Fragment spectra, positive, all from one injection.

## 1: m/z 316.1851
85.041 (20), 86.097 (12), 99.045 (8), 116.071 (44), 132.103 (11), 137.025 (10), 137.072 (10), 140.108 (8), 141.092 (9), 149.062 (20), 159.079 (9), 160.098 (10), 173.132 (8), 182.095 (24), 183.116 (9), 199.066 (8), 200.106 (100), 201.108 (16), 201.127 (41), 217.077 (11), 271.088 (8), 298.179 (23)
Small ions: 173.132 C13H17+, 132.103 C6H14NO2+, 116.071 C5H10NO2+. Formula: undetermined. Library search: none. Elutes at 0.9 min.

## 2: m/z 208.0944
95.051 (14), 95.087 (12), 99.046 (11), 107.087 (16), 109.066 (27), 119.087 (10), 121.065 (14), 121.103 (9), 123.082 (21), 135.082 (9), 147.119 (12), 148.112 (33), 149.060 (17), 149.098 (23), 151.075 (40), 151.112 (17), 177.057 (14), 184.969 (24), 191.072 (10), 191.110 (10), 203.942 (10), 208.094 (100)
Ion formula C9H15NNaO3+; adduct and structure open. Another ion of the same compound would help confirm this. Elutes at 1.2 min.

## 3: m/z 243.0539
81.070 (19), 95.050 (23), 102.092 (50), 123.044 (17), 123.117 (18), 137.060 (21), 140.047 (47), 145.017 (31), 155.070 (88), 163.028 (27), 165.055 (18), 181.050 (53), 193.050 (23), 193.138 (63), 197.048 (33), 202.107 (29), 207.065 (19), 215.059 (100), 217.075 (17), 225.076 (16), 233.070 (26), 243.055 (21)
Mass differences fit CO to 215.059, CH2O2 to 197.048. Small ions: 155.070 C8H11O3+, 123.044 C7H7O2+, 95.050 C6H7O+, 81.070 C6H9+. Formula: undetermined. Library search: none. Elutes at 1.3 min.

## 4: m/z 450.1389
123.044 (31, C7H7O2+), 139.039 (13, C7H7O3+), 147.046 (5), 151.039 (57, C8H7O3+), 152.044 (5), 163.041 (5), 165.057 (5), 181.052 (5), 193.049 (7, C10H9O4+), 285.081 (4, C9H17O10+), 303.053 (5), 303.086 (100, C16H15O6+), 304.089 (19), 383.130 (13)
Tentative composition C21H24NO10+. Elutes at 1.5 min.

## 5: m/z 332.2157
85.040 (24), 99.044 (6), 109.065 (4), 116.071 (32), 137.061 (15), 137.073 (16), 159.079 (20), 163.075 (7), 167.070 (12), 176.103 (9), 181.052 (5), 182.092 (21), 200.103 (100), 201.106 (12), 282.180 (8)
Small ions: 116.071 C5H10NO2+, 99.044 C5H7O2+, 85.040 C3H5N2O+. Formula: undetermined. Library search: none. Elutes at 2.3 min.

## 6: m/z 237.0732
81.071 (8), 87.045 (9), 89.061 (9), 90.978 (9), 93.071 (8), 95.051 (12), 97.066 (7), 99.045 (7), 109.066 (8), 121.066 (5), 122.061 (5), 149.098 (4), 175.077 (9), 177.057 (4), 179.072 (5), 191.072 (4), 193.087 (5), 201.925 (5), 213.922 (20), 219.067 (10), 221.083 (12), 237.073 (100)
Tentative composition C10H14NaO5+. Elutes at 1.3 min.

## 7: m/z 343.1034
87.045 (5), 97.029 (7, C5H5O2+), 105.035 (4), 123.044 (9, C7H7O2+), 163.078 (5), 165.056 (4), 181.049 (100, C9H9O4+), 182.053 (13), 193.052 (13)
Tentative composition C15H19O9+. A better scan would help confirm this. Elutes at 1.1 min.
Ranked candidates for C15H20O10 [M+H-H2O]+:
  COc1cc(C(=O)OCC2OC(O)C(O)C(O)C2O)cc(OC)c1O, p=27%
  Benzoic acid + 1O, 2MeO, O-Hex, COc1cc(C(=O)OC2OC(CO)C(O)C(O)C2O)cc(OC)c1O, p=14%
  Glucosyringic acid, COc1cc(C(=O)O)cc(OC)c1OC1OC(CO)C(O)C(O)C1O, p=5%
  something else, p=54%

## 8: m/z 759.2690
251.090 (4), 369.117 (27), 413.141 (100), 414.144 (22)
Ranked ion formulas (unconfirmed): C28H48N4O18P+ 0.48. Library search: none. Elutes at 0.8 min.

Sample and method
Source given for the study: drinking fountain
MS platform: Q Exactive
Preparation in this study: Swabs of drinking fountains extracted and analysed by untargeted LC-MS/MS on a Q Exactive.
Material: drinking fountain swab
Setting: public drinking fountain
Dataset: Wide MS Course Human Habitat Group 5
MassIVE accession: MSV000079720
